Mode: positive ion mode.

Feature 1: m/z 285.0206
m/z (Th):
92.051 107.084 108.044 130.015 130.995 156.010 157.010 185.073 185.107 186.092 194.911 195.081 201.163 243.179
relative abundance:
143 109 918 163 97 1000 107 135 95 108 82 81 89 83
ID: Peaks explained: 156.010 C6H6NO2S+, 130.015 C4H5ClN3+, 108.044 C6H6NO+. Tentatively Sulfachloropyridazine, Nc1ccc(S(=O)(=O)Nc2ccc(Cl)nn2)cc1 (C10H9ClN4O2S, [M+H]+). Likely class: Benzene and substituted derivatives. (p = 0.58). Observed at 3.6 min.
Ranked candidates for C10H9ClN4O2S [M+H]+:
- Sulfachloropyridazine, Nc1ccc(S(=O)(=O)Nc2ccc(Cl)nn2)cc1: 0.58
- Sulfaclozine, Nc1ccc(S(=O)(=O)Nc2cncc(Cl)n2)cc1: 0.32
- sulfachlorpyrazine, Nc1ccc(S(=O)(=O)Nc2cnc(Cl)cn2)cc1: 0.03
- not listed: 0.07

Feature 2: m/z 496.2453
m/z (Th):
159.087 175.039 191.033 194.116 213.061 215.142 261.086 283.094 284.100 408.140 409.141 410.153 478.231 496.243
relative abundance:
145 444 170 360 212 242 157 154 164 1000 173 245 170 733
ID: Losses from the precursor: H2O to 478.231. Ion C27H34N3O6+, likely [M+H]+ of C27H33N3O6; structure open. A better scan would help confirm this. (p = 0.89). Observed at 3.8 min.
Ranked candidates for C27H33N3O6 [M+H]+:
- COc1ccc2cc1Oc1cc(cc(OC)c1O)C=CC(=O)NCCCCNCCCNC(=O)C=C2: 0.06
- COc1cc2ccc1Oc1cc(cc(OC)c1O)C=CC(=O)NCCCCNCCCNC(=O)C=C2 (in silico): 0.04
- COc1c2ccc(c1OC)Oc1cc(ccc1O)C=CC(=O)NCCCNCCCCNC(=O)C=C2: 0.03
- not listed: 0.87

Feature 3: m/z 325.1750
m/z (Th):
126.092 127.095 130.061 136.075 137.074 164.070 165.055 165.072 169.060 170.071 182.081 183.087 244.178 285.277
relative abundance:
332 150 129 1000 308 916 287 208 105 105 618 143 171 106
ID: Tentative composition C16H25N2O5+. This spectrum alone may not be enough to confirm it. (p = 0.63). Observed at 3.8 min.

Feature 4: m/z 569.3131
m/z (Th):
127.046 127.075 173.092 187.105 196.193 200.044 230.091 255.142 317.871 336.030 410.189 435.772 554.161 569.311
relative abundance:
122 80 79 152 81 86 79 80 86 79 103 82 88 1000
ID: The ion is C24H50NaO13+. Another ion of the same compound would help confirm this. Observed at 4.0 min.

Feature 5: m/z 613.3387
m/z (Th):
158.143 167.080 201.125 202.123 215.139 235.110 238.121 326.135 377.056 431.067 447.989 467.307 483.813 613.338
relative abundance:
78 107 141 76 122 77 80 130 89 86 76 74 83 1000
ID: Tentative composition C26H54NaO14+. Another ion of the same compound would help confirm this. Observed at 4.1 min.

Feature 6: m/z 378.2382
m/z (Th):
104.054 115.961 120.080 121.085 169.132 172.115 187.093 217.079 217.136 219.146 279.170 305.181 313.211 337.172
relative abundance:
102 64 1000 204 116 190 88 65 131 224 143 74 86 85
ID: Assigned ions: 279.170 C15H23N2O3+, 120.080 C8H10N+. Ion C20H32N3O4+, likely [M+H]+ of C20H31N3O4; structure open. (p = 0.76). Observed at 4.1 min.
Ranked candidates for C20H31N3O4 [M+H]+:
- Phe-Val-Ile, CCC(C)C(NC(=O)C(NC(=O)C(N)Cc1ccccc1)C(C)C)C(=O)O: 0.21
- Phe-Ile-Val, CCC(C)C(NC(=O)C(N)Cc1ccccc1)C(=O)NC(C(=O)O)C(C)C: 0.08
- Phe-Val-Leu, CC(C)CC(NC(=O)C(NC(=O)C(N)Cc1ccccc1)C(C)C)C(=O)O: 0.06
- Val-Phe-Ile, CCC(C)C(NC(=O)C(Cc1ccccc1)NC(=O)C(N)C(C)C)C(=O)O: 0.06
- not listed: 0.59

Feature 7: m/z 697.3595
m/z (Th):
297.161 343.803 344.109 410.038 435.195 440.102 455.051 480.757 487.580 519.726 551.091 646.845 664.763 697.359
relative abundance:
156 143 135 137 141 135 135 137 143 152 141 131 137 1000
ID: Tentative composition C30H58NaO16+. Another ion of the same compound would help confirm this. Observed at 4.2 min.

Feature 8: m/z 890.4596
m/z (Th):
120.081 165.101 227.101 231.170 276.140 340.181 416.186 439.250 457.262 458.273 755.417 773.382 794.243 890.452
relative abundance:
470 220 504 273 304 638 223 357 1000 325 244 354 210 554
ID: Ion C41H64N9O13+, likely [M+H]+ of C41H63N9O13; structure open. A better scan would help confirm this. (p = 0.77). Observed at 4.3 min.

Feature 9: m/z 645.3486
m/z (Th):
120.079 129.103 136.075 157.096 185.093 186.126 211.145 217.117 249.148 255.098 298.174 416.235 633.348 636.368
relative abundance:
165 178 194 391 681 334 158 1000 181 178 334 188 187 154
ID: Tentative composition C30H50N6NaO8+. Another ion of the same compound would help confirm this. (p = 0.59). Observed at 4.3 min.

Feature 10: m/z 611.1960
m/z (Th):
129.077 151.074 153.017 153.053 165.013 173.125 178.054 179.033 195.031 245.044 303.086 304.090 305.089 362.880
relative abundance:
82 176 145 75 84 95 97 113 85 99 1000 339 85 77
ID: Fragment formulas: 303.086 C16H15O6+, 179.033 C9H7O4+, 153.017 C7H5O4+, 151.074 C9H11O2+. Tentatively Hesperidin, COc1ccc(C2CC(=O)c3c(O)cc(OC4OC(COC5OC(C)C(O)C(O)C5O)C(O)C(O)C4O)cc3O2)cc1O or a related isomer (C28H34O15, [M+H]+). Likely class: Flavonoids. (p = 0.59). Observed at 4.5 min.

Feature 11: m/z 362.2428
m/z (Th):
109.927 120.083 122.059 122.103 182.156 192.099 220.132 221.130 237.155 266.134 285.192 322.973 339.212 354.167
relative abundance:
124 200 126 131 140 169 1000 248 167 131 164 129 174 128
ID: Tentative composition C20H32N3O3+. A better scan would help confirm this. Observed at 4.6 min.

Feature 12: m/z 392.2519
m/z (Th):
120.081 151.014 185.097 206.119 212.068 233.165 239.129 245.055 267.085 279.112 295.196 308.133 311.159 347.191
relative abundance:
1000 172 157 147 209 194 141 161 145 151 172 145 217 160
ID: Losses from the precursor: C2H7N to 347.191. The ion is C21H34N3O4+. A better scan would help confirm this. (p = 0.93). Observed at 4.7 min.
Ranked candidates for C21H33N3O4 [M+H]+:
- Ile-Phe-Leu, CCC(C)C(N)C(=O)NC(Cc1ccccc1)C(=O)NC(CC(C)C)C(=O)O: 0.12
- Leu-Phe-Leu, CC(C)CC(N)C(=O)NC(Cc1ccccc1)C(=O)NC(CC(C)C)C(=O)O: 0.06
- Phe-Leu-Ile, CCC(C)C(NC(=O)C(CC(C)C)NC(=O)C(N)Cc1ccccc1)C(=O)O: 0.06
- Phe-Leu-Leu, CC(C)CC(NC(=O)C(CC(C)C)NC(=O)C(N)Cc1ccccc1)C(=O)O: 0.05
- Ile-Phe-Ile, CCC(C)C(N)C(=O)NC(Cc1ccccc1)C(=O)NC(C(=O)O)C(C)CC: 0.05
- not listed: 0.66

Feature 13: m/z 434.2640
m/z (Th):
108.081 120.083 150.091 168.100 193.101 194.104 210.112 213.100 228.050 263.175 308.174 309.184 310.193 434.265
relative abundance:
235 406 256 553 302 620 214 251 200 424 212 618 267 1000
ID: The ion is C23H36N3O5+. A better scan would help confirm this. (p = 0.92). Observed at 5.1 min.

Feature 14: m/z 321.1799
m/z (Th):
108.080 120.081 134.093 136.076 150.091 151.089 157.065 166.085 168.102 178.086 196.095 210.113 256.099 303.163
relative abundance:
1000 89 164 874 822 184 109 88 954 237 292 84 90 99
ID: Fragment formulas: 196.095 C10H14NO3+, 178.086 C10H12NO2+, 168.102 C9H14NO2+, 150.091 C9H12NO+, 136.076 C8H10NO+, 108.080 C7H10N+. Ion C17H25N2O4+, likely [M+H]+ of C17H24N2O4; structure open. (p = 0.85). Observed at 5.1 min.

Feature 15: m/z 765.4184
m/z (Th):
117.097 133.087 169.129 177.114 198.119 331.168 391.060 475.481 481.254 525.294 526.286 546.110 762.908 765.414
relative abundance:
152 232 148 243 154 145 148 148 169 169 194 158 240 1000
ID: Tentative composition C37H65O16+. A better scan would help confirm this. Observed at 5.2 min.

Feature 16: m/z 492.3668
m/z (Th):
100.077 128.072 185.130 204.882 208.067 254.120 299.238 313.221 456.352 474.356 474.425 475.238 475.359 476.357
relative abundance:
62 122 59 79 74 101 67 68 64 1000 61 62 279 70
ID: Losses from the precursor: H2O to 474.356. Peaks explained: 474.356 C29H48NO4+, 299.238 C21H31O+, 185.130 C14H17+, 100.077 C5H10NO+. Tentative composition C29H50NO5+. (p = 0.56). Observed at 5.2 min.

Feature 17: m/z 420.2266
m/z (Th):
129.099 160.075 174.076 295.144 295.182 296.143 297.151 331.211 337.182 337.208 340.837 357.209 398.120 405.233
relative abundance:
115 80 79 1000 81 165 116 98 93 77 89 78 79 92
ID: Ion C25H30N3O3+, likely [M+H]+ of C25H29N3O3; structure open. A better scan would help confirm this. (p = 0.73). Observed at 5.3 min.

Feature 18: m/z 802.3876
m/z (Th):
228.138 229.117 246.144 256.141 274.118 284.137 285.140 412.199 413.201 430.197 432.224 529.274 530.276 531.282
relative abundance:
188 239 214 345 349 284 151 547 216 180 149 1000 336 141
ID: Ion C40H52N9O9+, likely [M+H]+ of C40H51N9O9; structure open. Likely class: Carboxylic acids and derivatives. A better scan would help confirm this. (p = 0.86). Observed at 5.3 min.
Ranked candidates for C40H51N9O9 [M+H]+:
- CC(C)C(NC(=O)C(CCC(N)=O)NC(=O)C(Cc1c[nH]c2ccccc12)NC(=O)C1CCCN1C(=O)C(Cc1c[nH]c2ccccc12)NC(=O)C(N)CO)C(=O)O (in silico): 0.14
- not listed: 0.86

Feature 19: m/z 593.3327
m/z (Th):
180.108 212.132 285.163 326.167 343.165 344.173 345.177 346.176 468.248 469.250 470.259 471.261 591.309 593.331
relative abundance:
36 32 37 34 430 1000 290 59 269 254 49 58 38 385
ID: Ion C33H45N4O6+, likely [M+H]+ of C33H44N4O6; structure open. Likely class: Tetrapyrroles and derivatives. (p = 0.85). Observed at 5.3 min.
Ranked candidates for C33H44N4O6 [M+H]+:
- CCC1=C(C)C(=O)NC1CC1=NC(=Cc2[nH]c(CC3NC(=O)C(CC)C3C)c(C)c2CCC(=O)O)C(CCC(=O)O)=C1C (in silico): 0.12
- CCC=C(C)C(Cc1[nH]c(C=C2N=C(CC3NC(=O)C(C)=C3CC)C(C)=C2CCC(=O)O)c(CCC(=O)O)c1C)NC=O: 0.04
- not listed: 0.84

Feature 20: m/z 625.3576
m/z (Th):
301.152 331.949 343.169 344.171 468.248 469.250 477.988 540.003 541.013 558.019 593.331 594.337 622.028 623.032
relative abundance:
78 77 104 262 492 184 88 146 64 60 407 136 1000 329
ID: Losses from the precursor: CH4O to 593.331. Fragments: 593.331 C33H45N4O6+, 343.169 C24H23O2+. Ion C34H49N4O7+, likely [M+H]+ of C34H48N4O7; structure open. Likely class: Tetrapyrroles and derivatives. (p = 0.91). Observed at 5.4 min.

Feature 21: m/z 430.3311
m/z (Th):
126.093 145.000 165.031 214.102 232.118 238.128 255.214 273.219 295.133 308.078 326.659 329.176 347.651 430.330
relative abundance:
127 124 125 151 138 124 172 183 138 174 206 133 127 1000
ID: Tentative composition C27H44NO3+. A better scan would help confirm this. Much of the strong signal is not assigned to this ion. Observed at 5.5 min.

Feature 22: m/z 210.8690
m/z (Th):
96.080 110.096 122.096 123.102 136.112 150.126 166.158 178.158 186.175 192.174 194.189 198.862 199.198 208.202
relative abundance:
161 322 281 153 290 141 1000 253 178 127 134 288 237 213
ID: Unassigned. Observed at 5.7 min.

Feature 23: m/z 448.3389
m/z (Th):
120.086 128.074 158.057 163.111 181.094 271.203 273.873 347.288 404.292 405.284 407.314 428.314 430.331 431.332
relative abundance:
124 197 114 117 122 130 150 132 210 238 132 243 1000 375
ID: Losses from the precursor: H2O to 430.331. Main product ions: 430.331 C27H44NO3+, 407.314 C25H43O4+, 271.203 C19H27O+. Tentative composition C27H46NO4+. Observed at 5.8 min.

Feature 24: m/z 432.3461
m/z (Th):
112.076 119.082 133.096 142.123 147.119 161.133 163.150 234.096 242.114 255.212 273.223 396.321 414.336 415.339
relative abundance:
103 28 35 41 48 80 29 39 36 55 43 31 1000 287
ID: Losses from the precursor: H2O to 414.336. Peaks explained: 414.336 C27H44NO2+, 273.223 C19H29O+, 255.212 C19H27+, 161.133 C12H17+, 142.123 C8H16NO+, 112.076 C6H10NO+. Tentatively CC1CNC2C(C)C3C(CC4C5CCC6CC(O)CCC6(C)C5CCC43C)OC2(O)C1 or a related isomer (C27H45NO3, [M+H]+). Likely class: Steroids and steroid derivatives. (p = 0.50). Observed at 5.9 min.
Ranked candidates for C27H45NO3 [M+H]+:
- CC1CNC2C(C)C3C(CC4C5CCC6CC(O)CCC6(C)C5CCC43C)OC2(O)C1: 0.35
- CC1CNC2(CC1O)OC1CC3C4CCC5CC(O)CCC5(C)C4CCC3(C)C1C2C: 0.06
- Peimine, CC1CCC2N(C1)CC1C3CC4C(CC(O)C5CC(O)CCC54C)C3CCC1C2(C)O: 0.03
- not listed: 0.56

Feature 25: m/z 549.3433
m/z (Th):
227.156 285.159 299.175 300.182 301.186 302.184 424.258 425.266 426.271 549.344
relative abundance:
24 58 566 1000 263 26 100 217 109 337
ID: Ion C32H45N4O4+, likely [M+H]+ of C32H44N4O4; structure open. Likely class: Tetrapyrroles and derivatives. A better scan would help confirm this. (p = 0.86). Observed at 6.1 min.

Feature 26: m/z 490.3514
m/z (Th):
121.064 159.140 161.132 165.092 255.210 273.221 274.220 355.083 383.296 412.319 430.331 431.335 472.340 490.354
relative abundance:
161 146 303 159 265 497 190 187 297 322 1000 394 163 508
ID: Losses from the precursor: H2O to 472.340, C2H4O2 to 430.331. Ion C29H48NO5+, likely [M+H]+ of C29H47NO5; structure open. Likely class: Steroids and steroid derivatives. (p = 0.89). Observed at 6.1 min.
Ranked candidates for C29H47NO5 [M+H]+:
- CC(=O)OC1CC(CO)CNC12OC1CC3C4CCC5CC(O)CCC5(C)C4CCC3(C)C1C2C (in silico): 0.15
- CC(=O)OC1CCC2(C)C(CCC3C2CCC2(C)C3CC3OC4(NCC(CO)CC4O)C(C)C32)C1 (in silico): 0.03
- not listed: 0.82

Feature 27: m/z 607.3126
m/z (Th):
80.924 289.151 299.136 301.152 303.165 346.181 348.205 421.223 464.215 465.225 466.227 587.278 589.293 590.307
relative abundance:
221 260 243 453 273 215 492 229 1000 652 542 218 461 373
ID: Ion C33H43N4O7+, likely [M+H]+ of C33H42N4O7; structure open. Likely class: Tetrapyrroles and derivatives. A better scan would help confirm this. (p = 0.87). Observed at 6.2 min.

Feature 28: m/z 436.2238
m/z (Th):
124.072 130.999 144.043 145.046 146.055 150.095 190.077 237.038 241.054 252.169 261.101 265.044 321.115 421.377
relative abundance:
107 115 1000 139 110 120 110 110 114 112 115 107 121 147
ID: Ion C25H30N3O4+, likely [M+H]+ of C25H29N3O4; structure open. A better scan would help confirm this. (p = 0.77). Observed at 6.2 min.

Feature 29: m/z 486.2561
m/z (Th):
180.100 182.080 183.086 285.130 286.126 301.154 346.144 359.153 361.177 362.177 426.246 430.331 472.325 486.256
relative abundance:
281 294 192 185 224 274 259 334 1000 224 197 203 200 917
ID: Tentative composition C26H36N3O6+. A better scan would help confirm this. (p = 0.73). Observed at 6.3 min.

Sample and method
Organism: Homo sapiens
MS platform: maXis
Study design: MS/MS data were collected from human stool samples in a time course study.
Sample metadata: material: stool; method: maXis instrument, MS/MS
Dataset: Human Stool Study from Human Stool
Keywords: Human, Time Course, Stool
MassIVE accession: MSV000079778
